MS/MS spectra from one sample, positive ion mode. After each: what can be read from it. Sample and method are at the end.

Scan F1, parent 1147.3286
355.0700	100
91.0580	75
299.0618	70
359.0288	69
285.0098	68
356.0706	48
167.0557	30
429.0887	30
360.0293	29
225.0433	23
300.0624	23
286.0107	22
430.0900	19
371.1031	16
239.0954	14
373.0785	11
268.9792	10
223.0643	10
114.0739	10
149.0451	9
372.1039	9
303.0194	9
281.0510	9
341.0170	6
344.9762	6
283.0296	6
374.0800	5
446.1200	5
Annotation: Likely siloxane background ion. RT = 12.4 min

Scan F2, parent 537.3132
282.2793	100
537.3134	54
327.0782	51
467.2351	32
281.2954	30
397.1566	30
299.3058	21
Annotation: Ion formula probably C33H46O4P+. RT = 12.4 min

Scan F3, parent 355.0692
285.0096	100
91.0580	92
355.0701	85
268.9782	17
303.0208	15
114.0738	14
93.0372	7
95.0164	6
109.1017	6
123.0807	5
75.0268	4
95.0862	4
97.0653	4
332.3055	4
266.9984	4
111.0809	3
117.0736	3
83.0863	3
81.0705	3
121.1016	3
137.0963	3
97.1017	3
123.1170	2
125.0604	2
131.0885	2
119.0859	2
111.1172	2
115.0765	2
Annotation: By mass alone: 123.0807 C8H11O+, 109.1017 C8H13+. No confident formula. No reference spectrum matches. RT = 12.0 min

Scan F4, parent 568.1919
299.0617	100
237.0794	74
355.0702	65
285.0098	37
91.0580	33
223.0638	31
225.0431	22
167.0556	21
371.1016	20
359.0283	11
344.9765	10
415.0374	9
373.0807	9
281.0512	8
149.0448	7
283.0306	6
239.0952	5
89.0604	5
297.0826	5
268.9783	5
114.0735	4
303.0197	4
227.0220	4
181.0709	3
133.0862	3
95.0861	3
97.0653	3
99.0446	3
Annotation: Likely siloxane background ion. RT = 11.8 min

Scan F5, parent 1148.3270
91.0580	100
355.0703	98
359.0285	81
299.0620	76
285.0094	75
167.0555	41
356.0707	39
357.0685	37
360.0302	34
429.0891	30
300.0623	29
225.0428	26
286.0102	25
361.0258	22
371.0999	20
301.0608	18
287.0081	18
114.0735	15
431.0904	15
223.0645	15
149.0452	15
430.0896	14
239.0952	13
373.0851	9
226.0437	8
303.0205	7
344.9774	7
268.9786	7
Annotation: Likely siloxane background ion. RT = 12.2 min

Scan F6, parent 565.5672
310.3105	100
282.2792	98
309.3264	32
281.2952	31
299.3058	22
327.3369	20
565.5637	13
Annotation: The ion is C36H73N2O2+. RT = 12.2 min

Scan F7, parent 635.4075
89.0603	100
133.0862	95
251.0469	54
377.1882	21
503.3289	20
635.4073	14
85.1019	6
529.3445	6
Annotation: By mass alone: 133.0862 C6H13O3+, 89.0603 C4H9O2+, 85.1019 C6H13+. No confident formula. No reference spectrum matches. RT = 12.1 min

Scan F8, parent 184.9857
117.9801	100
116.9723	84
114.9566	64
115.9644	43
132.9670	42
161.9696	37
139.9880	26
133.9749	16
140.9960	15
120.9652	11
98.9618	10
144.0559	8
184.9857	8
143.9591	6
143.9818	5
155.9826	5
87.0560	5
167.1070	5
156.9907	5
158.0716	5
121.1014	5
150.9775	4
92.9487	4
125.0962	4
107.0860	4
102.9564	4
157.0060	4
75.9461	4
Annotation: Likely inorganic or metal-containing ion. RT = 12.3 min

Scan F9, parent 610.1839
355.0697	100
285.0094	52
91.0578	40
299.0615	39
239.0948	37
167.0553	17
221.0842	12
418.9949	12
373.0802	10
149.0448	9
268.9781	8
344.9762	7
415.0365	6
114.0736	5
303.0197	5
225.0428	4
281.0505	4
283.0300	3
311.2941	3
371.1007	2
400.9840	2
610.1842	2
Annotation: Likely siloxane background ion. RT = 12.0 min

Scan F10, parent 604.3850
177.1275	100	C12H17O+
263.1642	62	C16H23O3+
207.1017	57	C12H15O3+
87.0447	34	C4H7O2+
121.0651	18	C8H9O+
163.0753	10	C10H11O2+
219.1385	7	C14H19O2+
475.2325	3
161.0965	2
Annotation: [M+NH4]+ of C34H50O8, probably Cc1cc(CCC(=O)OCCOCCOCCOC(=O)CCc2cc(C)c(O)c(C(C)(C)C)c2)cc(C(C)(C)C)c1O. RT = 12.5 min.
Possible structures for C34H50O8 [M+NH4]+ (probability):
- Cc1cc(CCC(=O)OCCOCCOCCOC(=O)CCc2cc(C)c(O)c(C(C)(C)C)c2)cc(C(C)(C)C)c1O 85%
- none of these 15%

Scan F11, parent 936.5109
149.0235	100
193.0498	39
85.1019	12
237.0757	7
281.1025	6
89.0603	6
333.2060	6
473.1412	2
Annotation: By mass alone: 149.0235 C8H5O3+, 89.0603 C4H9O2+, 85.1019 C6H13+. No confident formula. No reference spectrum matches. RT = 12.3 min

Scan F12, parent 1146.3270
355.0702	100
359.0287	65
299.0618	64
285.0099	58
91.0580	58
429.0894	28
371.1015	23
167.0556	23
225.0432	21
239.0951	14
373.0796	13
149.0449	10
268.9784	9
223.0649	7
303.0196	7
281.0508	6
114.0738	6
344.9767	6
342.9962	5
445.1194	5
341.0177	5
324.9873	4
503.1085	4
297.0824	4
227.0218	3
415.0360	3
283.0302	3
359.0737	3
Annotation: Likely siloxane background ion. RT = 12.3 min

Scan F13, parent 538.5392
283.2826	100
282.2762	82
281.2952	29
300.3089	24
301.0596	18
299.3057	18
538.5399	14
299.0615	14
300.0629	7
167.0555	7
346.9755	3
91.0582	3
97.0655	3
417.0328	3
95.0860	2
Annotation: The ion is C34H69N2O2+. The selected precursor is its M+1 isotope peak. RT = 12.1 min

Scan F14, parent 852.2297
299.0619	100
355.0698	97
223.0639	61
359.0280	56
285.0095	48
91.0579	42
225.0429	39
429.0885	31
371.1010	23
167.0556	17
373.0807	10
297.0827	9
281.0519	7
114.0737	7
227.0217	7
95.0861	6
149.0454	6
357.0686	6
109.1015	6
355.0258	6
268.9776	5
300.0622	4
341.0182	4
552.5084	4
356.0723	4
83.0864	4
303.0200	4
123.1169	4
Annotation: Likely siloxane background ion. RT = 12.0 min

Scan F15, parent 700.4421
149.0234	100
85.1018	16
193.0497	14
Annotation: Formula candidates: C40H62NO9+ (100% of fragment height). If right, neutral C40H61NO9, [M+H]+. Under C40H62NO9+: fragments: 193.0497 C10H9O4+, 149.0234 C8H5O3+, 85.1018 C6H13+. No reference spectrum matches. RT = 12.5 min

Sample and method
Acquired on: Q Exactive
Run details: run type: blank
Dataset: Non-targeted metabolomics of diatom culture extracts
Tags: Diatom, Exometabolome, Environmental Metabolomics
